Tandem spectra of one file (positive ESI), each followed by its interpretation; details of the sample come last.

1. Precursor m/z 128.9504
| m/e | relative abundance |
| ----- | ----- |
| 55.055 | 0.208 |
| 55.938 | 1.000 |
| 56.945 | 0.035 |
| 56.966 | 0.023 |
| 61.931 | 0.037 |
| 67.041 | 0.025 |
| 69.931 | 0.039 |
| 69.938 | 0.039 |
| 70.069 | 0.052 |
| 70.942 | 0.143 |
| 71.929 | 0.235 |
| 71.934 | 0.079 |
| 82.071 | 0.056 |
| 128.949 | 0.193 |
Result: Reads as inorganic or metal-containing ion. Observed at 1407 s.

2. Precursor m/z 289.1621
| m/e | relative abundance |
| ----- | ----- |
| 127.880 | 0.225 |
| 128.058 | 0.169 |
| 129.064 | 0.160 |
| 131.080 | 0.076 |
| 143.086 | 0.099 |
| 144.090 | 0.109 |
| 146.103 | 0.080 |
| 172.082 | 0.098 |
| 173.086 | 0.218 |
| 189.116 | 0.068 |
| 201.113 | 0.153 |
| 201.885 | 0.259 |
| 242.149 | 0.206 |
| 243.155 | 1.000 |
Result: Ion formula C17H22NO3+; adduct and structure open. What was isolated is the M+1 isotope of that ion. Observed at 1408 s.

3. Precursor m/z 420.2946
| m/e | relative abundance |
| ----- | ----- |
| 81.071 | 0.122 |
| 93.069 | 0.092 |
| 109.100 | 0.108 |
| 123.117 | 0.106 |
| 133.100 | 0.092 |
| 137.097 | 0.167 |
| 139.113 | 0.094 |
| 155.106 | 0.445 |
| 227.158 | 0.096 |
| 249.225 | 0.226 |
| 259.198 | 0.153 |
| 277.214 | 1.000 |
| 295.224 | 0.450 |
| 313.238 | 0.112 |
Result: Fragments with one fitting formula: 139.113 C9H15O+, 137.097 C9H13O+, 123.117 C9H15+. Observed at 1409 s.

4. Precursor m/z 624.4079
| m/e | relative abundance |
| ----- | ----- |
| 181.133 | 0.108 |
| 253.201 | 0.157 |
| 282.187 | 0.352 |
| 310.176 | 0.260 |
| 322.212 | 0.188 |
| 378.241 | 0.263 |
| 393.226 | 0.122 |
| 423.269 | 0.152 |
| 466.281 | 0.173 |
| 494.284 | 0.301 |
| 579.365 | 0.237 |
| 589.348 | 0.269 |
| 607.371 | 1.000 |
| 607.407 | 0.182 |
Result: Best ion formula, uncertain: C30H54N7O7+. This ion alone may not settle the call. Observed at 1409 s.
Fragment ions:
- 181.133 = C10H17N2O+
- 322.212 = C17H28N3O3+
- 378.241 = C20H32N3O4+
- 494.284 = C25H40N3O7+ loss of C5H14N4
- 579.365 = C29H49N5O7+•
- 607.407 = C30H53N7O6+•

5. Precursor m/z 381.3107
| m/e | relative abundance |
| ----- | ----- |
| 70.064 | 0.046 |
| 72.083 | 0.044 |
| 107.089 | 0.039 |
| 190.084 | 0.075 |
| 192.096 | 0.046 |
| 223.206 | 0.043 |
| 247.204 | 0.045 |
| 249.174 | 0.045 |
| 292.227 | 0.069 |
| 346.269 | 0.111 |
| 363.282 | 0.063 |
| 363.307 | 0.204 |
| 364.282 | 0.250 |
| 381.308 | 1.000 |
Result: Ion C22H41N2O3+, likely [M+H]+ of C22H40N2O3; structure open. Observed at 1410 s.

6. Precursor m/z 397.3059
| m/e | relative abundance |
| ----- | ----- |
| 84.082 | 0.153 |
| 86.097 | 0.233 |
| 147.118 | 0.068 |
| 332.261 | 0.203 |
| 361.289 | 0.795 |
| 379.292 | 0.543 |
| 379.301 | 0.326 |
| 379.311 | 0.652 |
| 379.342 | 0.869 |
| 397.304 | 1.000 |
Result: Fragments with one fitting formula: 147.118 C11H15+, 86.097 C5H12N+. Observed at 1415 s.

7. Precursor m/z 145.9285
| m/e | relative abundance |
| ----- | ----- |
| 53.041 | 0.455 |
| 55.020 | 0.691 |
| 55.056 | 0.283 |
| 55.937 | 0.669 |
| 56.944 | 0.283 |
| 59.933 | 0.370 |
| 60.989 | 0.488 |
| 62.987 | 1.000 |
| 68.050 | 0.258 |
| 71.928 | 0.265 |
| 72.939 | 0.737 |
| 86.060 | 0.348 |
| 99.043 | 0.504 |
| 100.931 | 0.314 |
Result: Losses from the precursor: C2H2O3 to 71.928. Observed at 1416 s.

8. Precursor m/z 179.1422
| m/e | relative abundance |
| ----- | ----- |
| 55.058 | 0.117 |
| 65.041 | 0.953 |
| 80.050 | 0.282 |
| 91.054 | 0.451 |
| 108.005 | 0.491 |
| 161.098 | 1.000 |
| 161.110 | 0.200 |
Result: Fragments with one fitting formula: 91.054 C7H7+. Observed at 1417 s.

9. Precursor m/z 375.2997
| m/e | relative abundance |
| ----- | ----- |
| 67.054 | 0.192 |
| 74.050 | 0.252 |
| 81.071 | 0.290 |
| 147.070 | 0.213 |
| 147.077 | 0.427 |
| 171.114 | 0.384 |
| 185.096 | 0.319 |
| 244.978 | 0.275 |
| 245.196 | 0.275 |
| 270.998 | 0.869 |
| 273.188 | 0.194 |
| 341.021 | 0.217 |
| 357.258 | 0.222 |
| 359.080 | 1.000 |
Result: Fragments with one fitting formula: 81.071 C6H9+, 67.054 C5H7+. Observed at 1417 s.

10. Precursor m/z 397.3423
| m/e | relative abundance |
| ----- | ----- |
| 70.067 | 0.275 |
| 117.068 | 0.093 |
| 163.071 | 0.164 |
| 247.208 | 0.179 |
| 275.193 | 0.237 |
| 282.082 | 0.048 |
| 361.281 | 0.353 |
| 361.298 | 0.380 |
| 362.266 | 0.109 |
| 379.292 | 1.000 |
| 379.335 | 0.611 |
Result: Best ion formula, uncertain: C23H45N2O3+. Observed at 1417 s.

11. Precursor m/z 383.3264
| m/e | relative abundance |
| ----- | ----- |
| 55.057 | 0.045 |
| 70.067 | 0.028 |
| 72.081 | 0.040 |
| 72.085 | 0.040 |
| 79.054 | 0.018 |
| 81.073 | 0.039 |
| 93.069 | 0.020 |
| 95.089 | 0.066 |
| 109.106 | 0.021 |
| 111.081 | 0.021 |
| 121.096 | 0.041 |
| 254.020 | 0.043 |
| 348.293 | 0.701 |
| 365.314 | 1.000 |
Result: Ion C22H43N2O3+, likely [M+H]+ of C22H42N2O3; structure open. A better scan would help confirm this. Observed at 1419 s.
Fragment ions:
- 72.081 = C4H10N+
- 121.096 = C4H13N2O2+
- 365.314 = C22H41N2O2+ loss of H2O

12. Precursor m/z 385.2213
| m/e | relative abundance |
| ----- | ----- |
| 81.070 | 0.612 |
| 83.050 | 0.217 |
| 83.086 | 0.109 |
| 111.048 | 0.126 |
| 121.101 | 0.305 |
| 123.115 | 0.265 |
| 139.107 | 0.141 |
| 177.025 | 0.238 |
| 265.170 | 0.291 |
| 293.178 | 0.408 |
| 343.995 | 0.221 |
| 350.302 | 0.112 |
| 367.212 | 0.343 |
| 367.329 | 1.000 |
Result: Best ion formula, uncertain: C20H33O7+. This ion alone may not settle the call. Observed at 1422 s.

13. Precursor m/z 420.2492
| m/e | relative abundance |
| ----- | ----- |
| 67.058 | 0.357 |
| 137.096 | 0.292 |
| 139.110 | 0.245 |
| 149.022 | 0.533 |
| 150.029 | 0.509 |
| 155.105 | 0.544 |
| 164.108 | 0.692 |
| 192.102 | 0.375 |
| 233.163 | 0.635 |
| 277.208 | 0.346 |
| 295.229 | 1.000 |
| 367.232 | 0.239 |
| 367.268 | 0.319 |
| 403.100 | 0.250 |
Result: Fragments with one fitting formula: 164.108 C10H14NO+. Observed at 1422 s.

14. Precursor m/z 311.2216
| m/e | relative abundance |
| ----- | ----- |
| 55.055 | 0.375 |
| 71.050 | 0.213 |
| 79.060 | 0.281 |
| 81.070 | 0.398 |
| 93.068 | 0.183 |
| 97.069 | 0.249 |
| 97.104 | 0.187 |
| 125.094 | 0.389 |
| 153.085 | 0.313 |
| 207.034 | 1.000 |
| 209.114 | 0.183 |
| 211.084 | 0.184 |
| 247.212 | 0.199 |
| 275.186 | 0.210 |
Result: Best ion formula, uncertain: C18H31O4+. This ion alone may not settle the call. Much of the strong signal is not assigned to this ion. Observed at 1424 s.

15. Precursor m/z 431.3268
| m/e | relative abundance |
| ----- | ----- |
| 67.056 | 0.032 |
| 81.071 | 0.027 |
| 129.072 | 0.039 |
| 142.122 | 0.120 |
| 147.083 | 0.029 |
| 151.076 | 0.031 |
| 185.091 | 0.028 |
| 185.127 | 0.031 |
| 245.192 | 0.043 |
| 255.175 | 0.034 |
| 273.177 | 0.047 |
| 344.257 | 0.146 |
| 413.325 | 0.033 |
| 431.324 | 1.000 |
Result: Fragments with one fitting formula: 81.071 C6H9+. Observed at 1424 s.

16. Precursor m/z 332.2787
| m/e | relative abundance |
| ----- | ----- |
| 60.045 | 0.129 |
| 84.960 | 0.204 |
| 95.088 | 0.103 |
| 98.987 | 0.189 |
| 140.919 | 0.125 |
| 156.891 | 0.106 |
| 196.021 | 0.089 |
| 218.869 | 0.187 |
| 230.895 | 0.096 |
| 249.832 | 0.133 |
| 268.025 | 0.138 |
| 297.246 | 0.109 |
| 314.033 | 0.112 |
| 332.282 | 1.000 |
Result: Fragments with one fitting formula: 60.045 C2H6NO+. Observed at 1430 s.

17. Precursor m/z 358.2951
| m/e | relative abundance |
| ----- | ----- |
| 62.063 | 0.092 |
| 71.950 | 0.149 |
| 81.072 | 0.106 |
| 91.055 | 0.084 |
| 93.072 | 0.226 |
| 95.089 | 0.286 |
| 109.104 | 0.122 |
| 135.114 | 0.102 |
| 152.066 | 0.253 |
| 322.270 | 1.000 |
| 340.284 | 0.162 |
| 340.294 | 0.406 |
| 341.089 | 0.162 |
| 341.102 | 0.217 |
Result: Best ion formula, uncertain: C20H40NO4+. Much of the strong signal is not assigned to this ion. Observed at 1431 s.

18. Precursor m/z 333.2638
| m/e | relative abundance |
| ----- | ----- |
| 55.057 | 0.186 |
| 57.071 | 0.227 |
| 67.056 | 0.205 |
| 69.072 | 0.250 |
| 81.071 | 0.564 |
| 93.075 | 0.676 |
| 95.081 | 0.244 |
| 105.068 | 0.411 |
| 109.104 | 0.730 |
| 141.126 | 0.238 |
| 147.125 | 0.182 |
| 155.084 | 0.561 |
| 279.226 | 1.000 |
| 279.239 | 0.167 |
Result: Fragments with one fitting formula: 147.125 C5H15N4O+, 81.071 C6H9+, 57.071 C4H9+. Observed at 1432 s.

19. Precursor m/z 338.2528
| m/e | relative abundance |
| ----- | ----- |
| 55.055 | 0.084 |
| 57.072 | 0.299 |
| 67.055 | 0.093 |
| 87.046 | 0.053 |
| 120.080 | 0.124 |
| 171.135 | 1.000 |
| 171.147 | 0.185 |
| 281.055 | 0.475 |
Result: Ion formula C16H36NO6+; adduct and structure open. A better scan would help confirm this. Much of the strong signal is not assigned to this ion. Observed at 1432 s.

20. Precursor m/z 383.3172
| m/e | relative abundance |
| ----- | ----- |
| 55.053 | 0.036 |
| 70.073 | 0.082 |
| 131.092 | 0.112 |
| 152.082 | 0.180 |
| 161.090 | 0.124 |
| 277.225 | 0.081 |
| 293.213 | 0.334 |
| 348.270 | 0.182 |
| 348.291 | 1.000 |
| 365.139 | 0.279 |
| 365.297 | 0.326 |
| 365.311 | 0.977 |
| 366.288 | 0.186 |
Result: Best ion formula, uncertain: C22H41N2O3+. What was isolated is the M+2 isotope of that ion. Observed at 1434 s.

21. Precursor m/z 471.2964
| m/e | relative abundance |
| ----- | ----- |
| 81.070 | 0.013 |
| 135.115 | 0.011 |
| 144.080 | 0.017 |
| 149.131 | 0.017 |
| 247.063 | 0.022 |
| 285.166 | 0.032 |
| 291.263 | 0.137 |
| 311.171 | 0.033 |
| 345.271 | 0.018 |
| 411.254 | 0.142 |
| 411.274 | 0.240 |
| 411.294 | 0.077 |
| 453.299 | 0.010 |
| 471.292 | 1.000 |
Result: Losses from the precursor: C2H4O2 to 411.274. Fragments with one fitting formula: 81.070 C6H9+. Observed at 1442 s.

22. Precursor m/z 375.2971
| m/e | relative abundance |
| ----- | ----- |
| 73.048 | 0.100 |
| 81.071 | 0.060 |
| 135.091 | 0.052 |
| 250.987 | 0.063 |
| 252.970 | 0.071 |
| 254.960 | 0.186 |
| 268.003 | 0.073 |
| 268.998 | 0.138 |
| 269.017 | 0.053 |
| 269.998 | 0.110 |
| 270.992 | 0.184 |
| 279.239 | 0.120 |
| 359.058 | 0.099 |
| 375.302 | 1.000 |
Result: Fragments with one fitting formula: 135.091 C8H11N2+, 81.071 C6H9+. Observed at 1444 s.

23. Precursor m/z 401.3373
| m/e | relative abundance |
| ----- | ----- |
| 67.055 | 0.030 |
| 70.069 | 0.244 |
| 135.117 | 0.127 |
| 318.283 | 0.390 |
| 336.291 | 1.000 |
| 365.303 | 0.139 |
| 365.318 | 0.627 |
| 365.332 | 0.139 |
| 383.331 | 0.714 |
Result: Losses from the precursor: 2 H2O to 365.318. Fragments with one fitting formula: 135.117 C10H15+. Observed at 1445 s.

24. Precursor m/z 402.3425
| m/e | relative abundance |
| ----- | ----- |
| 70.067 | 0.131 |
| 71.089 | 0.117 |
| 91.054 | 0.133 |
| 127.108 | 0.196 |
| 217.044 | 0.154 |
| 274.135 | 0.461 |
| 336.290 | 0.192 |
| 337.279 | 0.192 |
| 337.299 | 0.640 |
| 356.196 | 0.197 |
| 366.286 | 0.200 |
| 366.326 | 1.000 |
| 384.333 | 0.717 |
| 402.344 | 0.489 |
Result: Losses from the precursor: H2O to 384.333. Fragments with one fitting formula: 91.054 C7H7+. Observed at 1446 s.

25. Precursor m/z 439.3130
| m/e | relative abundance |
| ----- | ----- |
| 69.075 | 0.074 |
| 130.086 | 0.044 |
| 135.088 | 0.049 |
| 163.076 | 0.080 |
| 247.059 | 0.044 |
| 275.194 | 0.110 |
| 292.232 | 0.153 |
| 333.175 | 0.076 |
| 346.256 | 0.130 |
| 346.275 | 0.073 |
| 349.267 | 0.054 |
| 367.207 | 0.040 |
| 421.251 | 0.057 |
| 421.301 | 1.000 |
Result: Formula candidates: C22H44N2NaO5+ (score 0.12, explains 66%). Losses from the precursor: H2O to 421.301. Observed at 1446 s.

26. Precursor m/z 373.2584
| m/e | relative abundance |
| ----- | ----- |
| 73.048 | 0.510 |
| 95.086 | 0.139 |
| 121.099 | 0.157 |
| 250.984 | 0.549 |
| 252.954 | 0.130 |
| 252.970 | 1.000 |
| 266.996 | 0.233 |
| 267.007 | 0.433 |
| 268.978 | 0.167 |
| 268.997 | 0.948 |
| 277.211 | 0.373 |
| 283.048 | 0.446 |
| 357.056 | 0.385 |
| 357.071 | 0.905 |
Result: Fragments with one fitting formula: 95.086 C7H11+. Observed at 1447 s.

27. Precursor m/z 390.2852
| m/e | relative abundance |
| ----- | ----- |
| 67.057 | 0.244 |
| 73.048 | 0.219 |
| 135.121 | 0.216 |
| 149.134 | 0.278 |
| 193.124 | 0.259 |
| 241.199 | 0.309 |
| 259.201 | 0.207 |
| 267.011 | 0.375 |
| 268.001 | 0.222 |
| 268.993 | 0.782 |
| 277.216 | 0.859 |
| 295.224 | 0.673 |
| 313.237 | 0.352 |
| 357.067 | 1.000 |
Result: Best ion formula, uncertain: C20H40NO6+. Much of the strong signal is not assigned to this ion. Observed at 1448 s.

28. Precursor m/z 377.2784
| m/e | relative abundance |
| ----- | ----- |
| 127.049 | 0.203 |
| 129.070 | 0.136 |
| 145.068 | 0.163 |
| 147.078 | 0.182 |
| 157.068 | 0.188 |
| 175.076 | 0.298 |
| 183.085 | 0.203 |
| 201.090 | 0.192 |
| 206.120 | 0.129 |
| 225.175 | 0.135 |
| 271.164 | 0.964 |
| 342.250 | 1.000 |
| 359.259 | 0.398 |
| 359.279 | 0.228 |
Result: Fragments with one fitting formula: 129.070 C10H9+. Observed at 1449 s.

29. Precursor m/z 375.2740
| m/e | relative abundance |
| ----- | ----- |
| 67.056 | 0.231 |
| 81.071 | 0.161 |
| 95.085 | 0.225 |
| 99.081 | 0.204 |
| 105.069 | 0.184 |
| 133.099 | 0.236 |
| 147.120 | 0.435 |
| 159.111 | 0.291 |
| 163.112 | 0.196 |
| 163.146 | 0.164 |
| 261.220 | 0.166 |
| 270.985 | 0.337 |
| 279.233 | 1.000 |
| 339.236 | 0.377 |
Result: Best ion formula, uncertain: C20H39O6+. This ion alone may not settle the call. Much of the strong signal is not assigned to this ion. Observed at 1450 s.

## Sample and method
Source given for the study: vinegar
Acquired on: Agilent 5977B,  TripleTOF5600
Material: commercial vinegar
Title: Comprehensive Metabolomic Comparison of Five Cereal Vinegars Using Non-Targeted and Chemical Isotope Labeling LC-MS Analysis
